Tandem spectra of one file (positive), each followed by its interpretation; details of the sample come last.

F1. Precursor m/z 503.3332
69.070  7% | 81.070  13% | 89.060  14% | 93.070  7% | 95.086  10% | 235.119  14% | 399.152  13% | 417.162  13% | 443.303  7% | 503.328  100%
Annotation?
Small ions: 95.086 C7H11+, 93.070 C7H9+, 89.060 C4H9O2+, 81.070 C6H9+, 69.070 C5H9+. Observed at 300 s.

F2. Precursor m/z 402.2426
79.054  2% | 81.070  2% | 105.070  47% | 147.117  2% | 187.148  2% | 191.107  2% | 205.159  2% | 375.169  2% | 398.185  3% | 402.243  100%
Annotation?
Best ion formula, uncertain: C27H32NO2+. Observed at 314 s.
Peak assignments: m/z 402.243 precursor | m/z 187.148 C14H19+ | m/z 105.070 C8H9+ | m/z 81.070 C6H9+

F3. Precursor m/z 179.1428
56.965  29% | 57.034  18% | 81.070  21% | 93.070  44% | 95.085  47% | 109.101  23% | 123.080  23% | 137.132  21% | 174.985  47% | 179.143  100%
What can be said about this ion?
Ion formula C12H19O+; adduct and structure open. Observed at 315 s.
Peak assignments: m/z 179.143 precursor | m/z 137.132 C10H17+ loss of C2H2O | m/z 123.080 C8H11O+ loss of C4H8 | m/z 109.101 C8H13+ loss of C4H6O | m/z 95.085 C7H11+ loss of C5H8O | m/z 93.070 C7H9+ loss of C5H10O | m/z 81.070 C6H9+ loss of C6H10O | m/z 57.034 C3H5O+ loss of C9H14

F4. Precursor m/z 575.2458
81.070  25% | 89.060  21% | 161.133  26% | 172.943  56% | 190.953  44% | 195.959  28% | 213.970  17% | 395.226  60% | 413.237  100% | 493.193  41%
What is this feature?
Small ions: 161.133 C12H17+, 89.060 C4H9O2+, 81.070 C6H9+. Observed at 297 s.

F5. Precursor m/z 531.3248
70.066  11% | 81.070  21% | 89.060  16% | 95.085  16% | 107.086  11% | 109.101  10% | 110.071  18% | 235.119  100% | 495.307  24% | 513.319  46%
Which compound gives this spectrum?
Small ions: 110.071 C5H8N3+, 109.101 C8H13+, 107.086 C8H11+, 95.085 C7H11+, 89.060 C4H9O2+, 81.070 C6H9+, 70.066 C4H8N+. Observed at 305 s.

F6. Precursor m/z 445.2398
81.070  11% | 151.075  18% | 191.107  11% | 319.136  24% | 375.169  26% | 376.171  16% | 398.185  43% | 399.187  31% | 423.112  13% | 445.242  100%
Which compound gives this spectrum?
C20H38NaO9+; most likely C20H38O9 as [M+Na]+. No structure assigned. A better scan would help confirm this. Observed at 314 s.
Peak assignments: m/z 445.242 precursor | m/z 319.136 C12H24NaO8+ loss of C8H14O | m/z 191.107 C12H15O2+ | m/z 151.075 C9H11O2+ | m/z 81.070 C6H9+
Chance of each structure for C20H38O9 [M+Na]+: CCCCCCCC(=O)OCCOCCOCCOCCOCCOCC(=O)O: 0.27 | CCCCC(CC)C(=O)OCCOCCOCCOCCOCCOCC(=O)O: 0.16 | none of these: 0.57

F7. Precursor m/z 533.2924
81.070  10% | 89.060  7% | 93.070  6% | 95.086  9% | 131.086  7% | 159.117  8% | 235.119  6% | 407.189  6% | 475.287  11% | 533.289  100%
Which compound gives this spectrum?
Small ions: 159.117 C12H15+, 131.086 C10H11+, 95.086 C7H11+, 93.070 C7H9+, 89.060 C4H9O2+, 81.070 C6H9+. Observed at 316 s.

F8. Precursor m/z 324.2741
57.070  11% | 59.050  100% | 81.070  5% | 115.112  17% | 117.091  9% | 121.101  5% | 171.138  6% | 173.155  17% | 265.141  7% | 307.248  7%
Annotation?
C16H38NO5+; most likely C16H34O5 as [M+NH4]+. No structure assigned. Class: Organooxygen compounds. Observed at 304 s.
Peak assignments: m/z 307.248 C16H35O5+ loss of NH3 | m/z 173.155 C10H21O2+ loss of C6H17NO3 | m/z 171.138 C10H19O2+ loss of C6H19NO3 | m/z 121.101 C9H13+ | m/z 117.091 C6H13O2+ | m/z 115.112 C7H15O+ | m/z 81.070 C6H9+ | m/z 59.050 C3H7O+ | m/z 57.070 C4H9+
Chance of each structure for C16H34O5 [M+NH4]+: CCCCOCC(C)OCC(C)OCC(C)OCC(C)O: 0.30 | 3-[3-[3-(3-butoxypropoxy)propoxy]propoxy]propan-1-ol, CCCCOCCCOCCCOCCCOCCCO: 0.21 | 2-[2-[2-(2-butoxypropoxy)propoxy]propoxy]propan-1-ol, CCCCOC(C)COC(C)COC(C)COC(C)CO: 0.07 | none of these: 0.42

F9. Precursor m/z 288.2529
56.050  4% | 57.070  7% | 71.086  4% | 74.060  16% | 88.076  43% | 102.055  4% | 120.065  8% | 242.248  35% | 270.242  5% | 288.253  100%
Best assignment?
C16H34NO3+; most likely C16H33NO3 as [M+H]+. No structure assigned. Class: Carboxylic acids and derivatives. Observed at 309 s.
Peak assignments: m/z 288.253 precursor | m/z 270.242 C16H32NO2+ loss of H2O | m/z 242.248 C15H32NO+ loss of CH2O2 | m/z 120.065 C4H10NO3+ loss of C12H24 | m/z 102.055 C4H8NO2+ loss of C12H26O | m/z 88.076 C4H10NO+ | m/z 74.060 C3H8NO+ | m/z 71.086 C5H11+ | m/z 57.070 C4H9+ | m/z 56.050 C3H6N+
Chance of each structure for C16H33NO3 [M+H]+: 2-[dodecyl(2-hydroxyethyl)amino]acetic acid, CCCCCCCCCCCCN(CCO)CC(=O)O: 0.25 | none of these: 0.75

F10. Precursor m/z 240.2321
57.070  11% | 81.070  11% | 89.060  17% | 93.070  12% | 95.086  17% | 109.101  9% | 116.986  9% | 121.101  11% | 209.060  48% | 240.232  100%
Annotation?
Best ion formula, uncertain: C15H30NO+. May be an in-source fragment. Observed at 303 s.
Peak assignments: m/z 240.232 precursor | m/z 121.101 C9H13+ loss of C6H17NO | m/z 109.101 C8H13+ loss of C7H17NO | m/z 95.086 C7H11+ loss of C8H19NO | m/z 93.070 C7H9+ loss of C8H21NO | m/z 81.070 C6H9+ loss of C9H21NO | m/z 57.070 C4H9+ loss of C11H21NO

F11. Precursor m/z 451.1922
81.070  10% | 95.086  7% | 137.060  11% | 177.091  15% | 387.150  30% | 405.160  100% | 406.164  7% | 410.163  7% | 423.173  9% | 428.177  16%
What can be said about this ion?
Small ions: 95.086 C7H11+, 81.070 C6H9+. Observed at 318 s.

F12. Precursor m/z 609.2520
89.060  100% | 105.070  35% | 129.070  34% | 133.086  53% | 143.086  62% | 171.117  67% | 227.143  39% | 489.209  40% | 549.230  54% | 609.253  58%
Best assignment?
C28H42NaO13+; most likely C28H42O13 as [M+Na]+. No structure assigned. Observed at 300 s.
Peak assignments: m/z 609.253 precursor | m/z 549.230 C26H38NaO11+ loss of C2H4O2 | m/z 489.209 C24H34NaO9+ loss of C4H8O4 | m/z 227.143 C16H19O+ | m/z 171.117 C13H15+ | m/z 143.086 C11H11+ | m/z 129.070 C10H9+ | m/z 105.070 C8H9+ | m/z 89.060 C4H9O2+

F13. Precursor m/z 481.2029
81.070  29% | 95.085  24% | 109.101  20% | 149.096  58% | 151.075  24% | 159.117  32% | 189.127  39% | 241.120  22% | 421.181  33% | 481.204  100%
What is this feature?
C22H34NaO10+; most likely C22H34O10 as [M+Na]+. No structure assigned. A better scan would help confirm this. Observed at 312 s.
Peak assignments: m/z 481.204 precursor | m/z 241.120 C14H18NaO2+ | m/z 189.127 C13H17O+ | m/z 159.117 C12H15+ | m/z 151.075 C9H11O2+ | m/z 149.096 C10H13O+ | m/z 109.101 C8H13+ | m/z 95.085 C7H11+ | m/z 81.070 C6H9+

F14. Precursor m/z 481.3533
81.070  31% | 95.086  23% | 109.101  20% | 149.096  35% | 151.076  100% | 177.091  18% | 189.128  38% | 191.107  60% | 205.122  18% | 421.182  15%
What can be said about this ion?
C28H49O6+; most likely C28H48O6 as [M+H]+. No structure assigned. Observed at 304 s.
Peak assignments: m/z 205.122 C13H17O2+ | m/z 191.107 C12H15O2+ | m/z 189.128 C13H17O+ | m/z 177.091 C11H13O2+ | m/z 151.076 C9H11O2+ | m/z 149.096 C10H13O+ | m/z 109.101 C8H13+ | m/z 95.086 C7H11+ | m/z 81.070 C6H9+

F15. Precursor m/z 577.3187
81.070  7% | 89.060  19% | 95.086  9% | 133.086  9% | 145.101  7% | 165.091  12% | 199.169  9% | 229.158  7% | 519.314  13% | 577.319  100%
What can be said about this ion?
Best ion formula, uncertain: C26H50NaO12+. A better scan would help confirm this. Observed at 317 s.
Peak assignments: m/z 577.319 precursor | m/z 519.314 C24H48NaO10+ loss of C2H2O2 | m/z 229.158 C16H21O+ | m/z 199.169 C12H23O2+ | m/z 165.091 C10H13O2+ | m/z 145.101 C11H13+ | m/z 95.086 C7H11+ | m/z 89.060 C4H9O2+ | m/z 81.070 C6H9+
Chance of each structure for C26H50O12 [M+Na]+: CCCCCCCC(=O)OCCOCCOCCOCCOCCOCCOCCOCCOCC(=O)O: 0.21 | CCCCC(CC)C(=O)OCCOCCOCCOCCOCCOCCOCCOCCOCC(=O)O: 0.12 | none of these: 0.67

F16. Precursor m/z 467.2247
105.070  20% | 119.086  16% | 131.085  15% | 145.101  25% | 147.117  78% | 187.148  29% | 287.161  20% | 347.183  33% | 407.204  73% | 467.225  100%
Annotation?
C22H36NaO9+; most likely C22H36O9 as [M+Na]+. No structure assigned. Observed at 310 s.
Peak assignments: m/z 467.225 precursor | m/z 407.204 C20H32NaO7+ loss of C2H4O2 | m/z 347.183 C18H28NaO5+ loss of C4H8O4 | m/z 287.161 C16H24NaO3+ loss of C6H12O6 | m/z 187.148 C14H19+ | m/z 147.117 C11H15+ | m/z 145.101 C11H13+ | m/z 131.085 C10H11+ | m/z 119.086 C9H11+ | m/z 105.070 C8H9+

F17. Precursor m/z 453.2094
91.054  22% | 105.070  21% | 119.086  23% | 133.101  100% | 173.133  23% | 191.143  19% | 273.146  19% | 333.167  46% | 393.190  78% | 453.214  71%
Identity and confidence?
Mass differences fit C2H4O2 to 393.190, C6H12O6 to 273.146. Small ions: 173.133 C13H17+, 119.086 C9H11+, 105.070 C8H9+, 91.054 C7H7+. Candidate ion formulas, none certain: C21H34NaO9+ (100% of fragment height). Observed at 297 s.

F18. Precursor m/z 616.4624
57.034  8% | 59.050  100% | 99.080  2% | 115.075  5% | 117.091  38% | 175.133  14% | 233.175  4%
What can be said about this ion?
[M+NH4]+ of C30H62O11, probably PPG (10), CC(O)COC(C)COC(C)COC(C)COC(C)COC(C)COC(C)COC(C)COC(C)COC(C)CO. Class: Organooxygen compounds. Observed at 312 s.
Peak assignments: m/z 233.175 C12H25O4+ | m/z 175.133 C9H19O3+ | m/z 117.091 C6H13O2+ | m/z 115.075 C6H11O2+ | m/z 59.050 C3H7O+ | m/z 57.034 C3H5O+
Chance of each structure for C30H62O11 [M+NH4]+: PPG (10), CC(O)COC(C)COC(C)COC(C)COC(C)COC(C)COC(C)COC(C)COC(C)COC(C)CO: 0.81 | CC(O)COC(C)COC(C)COC(C)COC(C)COCC(C)OCC(C)OCC(C)OCC(C)OCC(C)O: 0.06 | none of these: 0.13

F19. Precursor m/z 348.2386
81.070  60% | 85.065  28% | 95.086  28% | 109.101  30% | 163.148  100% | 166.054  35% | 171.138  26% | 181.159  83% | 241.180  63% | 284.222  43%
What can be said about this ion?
Best ion formula, uncertain: C17H34NO6+. Observed at 316 s.
Peak assignments: m/z 284.222 C16H30NO3+ loss of CH2O2 + H2O | m/z 241.180 C14H25O3+ loss of C3H9NO3 | m/z 181.159 C12H21O+ loss of C5H13NO5 | m/z 171.138 C10H19O2+ loss of C7H15NO4 | m/z 163.148 C12H19+ loss of C5H15NO6 | m/z 109.101 C8H13+ | m/z 95.086 C7H11+ | m/z 85.065 C5H9O+ | m/z 81.070 C6H9+

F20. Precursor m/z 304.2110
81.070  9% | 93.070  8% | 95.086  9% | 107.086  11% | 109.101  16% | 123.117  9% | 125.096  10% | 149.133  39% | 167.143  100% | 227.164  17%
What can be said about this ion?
C15H30NO5+; most likely C15H26O5 as [M+NH4]+. No structure assigned. Observed at 298 s.
Peak assignments: m/z 227.164 C13H23O3+ loss of C2H7NO2 | m/z 167.143 C11H19O+ loss of C4H11NO4 | m/z 149.133 C11H17+ loss of C4H13NO5 | m/z 125.096 C8H13O+ loss of C7H17NO4 | m/z 123.117 C9H15+ loss of C6H15NO5 | m/z 109.101 C8H13+ loss of C7H17NO5 | m/z 107.086 C8H11+ loss of C7H19NO5 | m/z 95.086 C7H11+ | m/z 93.070 C7H9+ | m/z 81.070 C6H9+

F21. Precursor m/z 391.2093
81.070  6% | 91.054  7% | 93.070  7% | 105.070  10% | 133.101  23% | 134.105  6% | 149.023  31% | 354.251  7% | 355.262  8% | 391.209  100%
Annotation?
Best ion formula, uncertain: C20H32NaO6+. A better scan would help confirm this. Observed at 298 s.
Peak assignments: m/z 391.209 precursor | m/z 149.023 C8H5O3+ | m/z 105.070 C8H9+ | m/z 93.070 C7H9+ | m/z 91.054 C7H7+ | m/z 81.070 C6H9+

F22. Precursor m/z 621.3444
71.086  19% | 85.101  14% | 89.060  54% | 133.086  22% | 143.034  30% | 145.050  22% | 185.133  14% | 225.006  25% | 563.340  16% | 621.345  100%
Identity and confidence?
C28H54NaO13+; most likely C28H54O13 as [M+Na]+. No structure assigned. Another ion of the same compound would help confirm this. Observed at 318 s.
Peak assignments: m/z 621.345 precursor | m/z 185.133 C14H17+ | m/z 145.050 C6H9O4+ | m/z 143.034 C6H7O4+ | m/z 89.060 C4H9O2+ | m/z 85.101 C6H13+ | m/z 71.086 C5H11+

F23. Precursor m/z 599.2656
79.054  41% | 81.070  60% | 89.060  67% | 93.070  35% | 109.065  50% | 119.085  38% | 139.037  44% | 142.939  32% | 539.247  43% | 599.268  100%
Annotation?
Best ion formula, uncertain: C27H44NaO13+. Another ion of the same compound would help confirm this. Observed at 306 s.
Peak assignments: m/z 599.268 precursor | m/z 539.247 C25H40NaO11+ loss of C2H4O2 | m/z 139.037 C5H8NaO3+ | m/z 119.085 C9H11+ | m/z 109.065 C7H9O+ | m/z 93.070 C7H9+ | m/z 89.060 C4H9O2+ | m/z 81.070 C6H9+ | m/z 79.054 C6H7+

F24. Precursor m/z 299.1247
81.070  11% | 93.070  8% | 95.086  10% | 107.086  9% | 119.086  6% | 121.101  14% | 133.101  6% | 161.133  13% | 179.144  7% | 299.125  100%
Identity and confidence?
Small ions: 161.133 C12H17+, 121.101 C9H13+, 119.086 C9H11+, 107.086 C8H11+, 95.086 C7H11+, 93.070 C7H9+, 81.070 C6H9+. Candidate ion formulas, none certain: C13H19N2O6+ (96% of fragment height). Observed at 299 s.

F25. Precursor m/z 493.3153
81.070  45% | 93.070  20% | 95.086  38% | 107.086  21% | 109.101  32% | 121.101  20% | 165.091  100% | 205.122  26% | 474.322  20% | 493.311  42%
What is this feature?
Candidate ion formulas, none certain: C28H45O7+ (95% of fragment height). Under C28H45O7+: main product ions: 205.122 C13H17O2+, 165.091 C10H13O2+, 121.101 C9H13+, 109.101 C8H13+, 107.086 C8H11+, 95.086 C7H11+, 93.070 C7H9+, 81.070 C6H9+. Observed at 301 s.

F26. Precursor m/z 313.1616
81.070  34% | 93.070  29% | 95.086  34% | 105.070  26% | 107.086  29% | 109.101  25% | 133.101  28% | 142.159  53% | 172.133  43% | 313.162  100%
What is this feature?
C14H26NaO6+; most likely C14H26O6 as [M+Na]+. No structure assigned. Another ion of the same compound would help confirm this. Observed at 307 s.
Peak assignments: m/z 313.162 precursor | m/z 109.101 C8H13+ | m/z 107.086 C8H11+ | m/z 105.070 C8H9+ | m/z 95.086 C7H11+ | m/z 93.070 C7H9+ | m/z 81.070 C6H9+

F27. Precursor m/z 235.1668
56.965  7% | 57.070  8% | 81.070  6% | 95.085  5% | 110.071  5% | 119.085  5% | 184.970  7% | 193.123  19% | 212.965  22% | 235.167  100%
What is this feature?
Small ions: 110.071 C5H8N3+, 95.085 C7H11+, 81.070 C6H9+, 57.070 C4H9+. Observed at 308 s.

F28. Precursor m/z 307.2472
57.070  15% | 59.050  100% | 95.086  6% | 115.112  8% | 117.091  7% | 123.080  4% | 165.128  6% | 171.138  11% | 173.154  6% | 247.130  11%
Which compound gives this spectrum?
Best ion formula, uncertain: C16H35O5+. Class: Organooxygen compounds. Observed at 303 s.
Peak assignments: m/z 173.154 C10H21O2+ loss of C6H14O3 | m/z 165.128 C11H17O+ loss of C5H18O4 | m/z 117.091 C6H13O2+ loss of C10H22O3 | m/z 115.112 C7H15O+ loss of C9H20O4 | m/z 95.086 C7H11+ | m/z 59.050 C3H7O+ | m/z 57.070 C4H9+
Chance of each structure for C16H34O5 [M+H]+: 3-[3-[3-(3-butoxypropoxy)propoxy]propoxy]propan-1-ol, CCCCOCCCOCCCOCCCOCCCO: 0.10 | CCCCOCC(C)OCC(C)OCC(C)OCC(C)O: 0.10 | none of these: 0.80

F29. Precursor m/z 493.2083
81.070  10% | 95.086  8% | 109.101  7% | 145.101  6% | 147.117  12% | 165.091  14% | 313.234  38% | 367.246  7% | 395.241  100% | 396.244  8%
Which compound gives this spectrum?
Best ion formula, uncertain: C20H38NaO10S+. Observed at 311 s.
Peak assignments: m/z 395.241 C20H36NaO6+ loss of H2O4S | m/z 367.246 C19H36NaO5+ loss of CH2O5S | m/z 313.234 C16H34NaO4+ loss of C4H4O6S | m/z 165.091 C10H13O2+ | m/z 147.117 C11H15+ | m/z 145.101 C11H13+ | m/z 109.101 C8H13+ | m/z 95.086 C7H11+ | m/z 81.070 C6H9+

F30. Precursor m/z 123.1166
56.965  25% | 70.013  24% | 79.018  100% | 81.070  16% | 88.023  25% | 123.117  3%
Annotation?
Best ion formula, uncertain: C9H15+. Much of the strong signal is not assigned to this ion. Observed at 314 s.

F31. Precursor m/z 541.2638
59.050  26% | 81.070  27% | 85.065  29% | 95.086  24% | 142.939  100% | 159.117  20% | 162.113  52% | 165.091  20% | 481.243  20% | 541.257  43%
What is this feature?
Best ion formula, uncertain: C27H41O11+. A better scan would help confirm this. Observed at 301 s.
Peak assignments: m/z 481.243 C25H37O9+ loss of C2H4O2 | m/z 165.091 C10H13O2+ | m/z 159.117 C12H15+ | m/z 95.086 C7H11+ | m/z 85.065 C5H9O+ | m/z 81.070 C6H9+ | m/z 59.050 C3H7O+

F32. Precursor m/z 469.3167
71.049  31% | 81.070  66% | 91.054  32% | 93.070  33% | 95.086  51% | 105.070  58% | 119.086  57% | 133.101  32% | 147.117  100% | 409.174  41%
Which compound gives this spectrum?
Best ion formula, uncertain: C26H45O7+. Another ion of the same compound would help confirm this. Observed at 303 s.
Peak assignments: m/z 147.117 C11H15+ | m/z 119.086 C9H11+ | m/z 105.070 C8H9+ | m/z 95.086 C7H11+ | m/z 93.070 C7H9+ | m/z 91.054 C7H7+ | m/z 81.070 C6H9+ | m/z 71.049 C4H7O+

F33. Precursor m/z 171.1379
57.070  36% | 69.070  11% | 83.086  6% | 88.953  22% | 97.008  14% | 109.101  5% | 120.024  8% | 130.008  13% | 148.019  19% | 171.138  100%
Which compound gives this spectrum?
Ion formula C10H19O2+; adduct and structure open. May be an in-source fragment. Observed at 299 s.

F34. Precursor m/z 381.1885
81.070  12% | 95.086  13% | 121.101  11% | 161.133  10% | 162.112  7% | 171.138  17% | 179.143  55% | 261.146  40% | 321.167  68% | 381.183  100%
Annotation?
Mass differences fit C2H4O2 to 321.167. Small ions: 171.138 C10H19O2+, 162.112 C7H16NO3+, 161.133 C12H17+, 121.101 C9H13+, 95.086 C7H11+, 81.070 C6H9+. Candidate ion formulas, none certain: C18H30NaO7+ (93% of fragment height). Observed at 317 s.

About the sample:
Organism: Homo sapiens
Mass spectrometer: Q Exactive
Study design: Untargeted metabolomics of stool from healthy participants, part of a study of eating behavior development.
Material: stool
Method: C18 RP-UHPLC, Q Exactive, positive mode
Clinical group: healthy
Extract: ethanol-water (9:1)
Project: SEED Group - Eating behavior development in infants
Tags: Metabolomics
